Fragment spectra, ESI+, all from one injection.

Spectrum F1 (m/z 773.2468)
303.084 [513] C16H15O6+
313.069 [718] C17H13O6+
343.078 [1000]
344.084 [219]
367.079 [603]
397.088 [445]
409.091 [340] C22H17O8+
427.100 [413] C22H19O9+
445.110 [527] C22H21O10+
771.232 [884]
Assignment: Likely alpha-Glucosyl Hesperidin, COc1ccc(C2CC(=O)c3c(O)cc(OC4OC(COC5OC(C)C(O)C(O)C5O)C(OC5OC(CO)C(O)C(O)C5O)C(O)C4O)cc3O2)cc1O or a close isomer (C34H44O20, [M+H]+). Likely class: Flavonoids. Confidence 0.81. RT 132 s.

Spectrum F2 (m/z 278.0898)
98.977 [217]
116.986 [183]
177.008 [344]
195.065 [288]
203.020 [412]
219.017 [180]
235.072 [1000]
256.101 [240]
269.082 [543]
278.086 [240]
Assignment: Neutral losses: C3H9N to 219.017. RT 230 s.

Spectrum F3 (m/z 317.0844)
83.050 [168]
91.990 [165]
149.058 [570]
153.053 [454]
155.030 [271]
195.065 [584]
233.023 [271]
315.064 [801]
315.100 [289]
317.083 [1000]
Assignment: Unassigned. RT 66 s.

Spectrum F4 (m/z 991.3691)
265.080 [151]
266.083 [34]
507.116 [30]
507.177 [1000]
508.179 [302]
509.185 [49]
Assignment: Best ion formula, uncertain: C60H56NaO12+. Likely class: Coumarins and derivatives. Confidence 0.70. RT 469 s.

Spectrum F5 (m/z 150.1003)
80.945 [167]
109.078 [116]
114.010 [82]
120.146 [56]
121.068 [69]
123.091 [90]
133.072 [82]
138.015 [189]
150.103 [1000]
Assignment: Best ion formula, uncertain: C8H12N3+. A better scan would help confirm this. RT 762 s.

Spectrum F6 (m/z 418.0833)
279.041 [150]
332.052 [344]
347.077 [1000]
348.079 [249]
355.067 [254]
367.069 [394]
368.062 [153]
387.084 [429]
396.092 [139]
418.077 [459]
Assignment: Unknown. RT 201 s.

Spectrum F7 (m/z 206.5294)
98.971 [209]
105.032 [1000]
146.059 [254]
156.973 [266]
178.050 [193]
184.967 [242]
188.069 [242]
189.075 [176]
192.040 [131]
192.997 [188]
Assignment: No confident match or formula. RT 83 s.

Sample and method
Species: Citrus sinensis
Instrument: maXis 4G
Preparation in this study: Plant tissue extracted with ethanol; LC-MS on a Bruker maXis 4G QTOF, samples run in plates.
Run details: health: Sick; genotype: rootstock: Sour Orange; material: Roots; hlb disease rating: 3; strain: Parson Brown
Title: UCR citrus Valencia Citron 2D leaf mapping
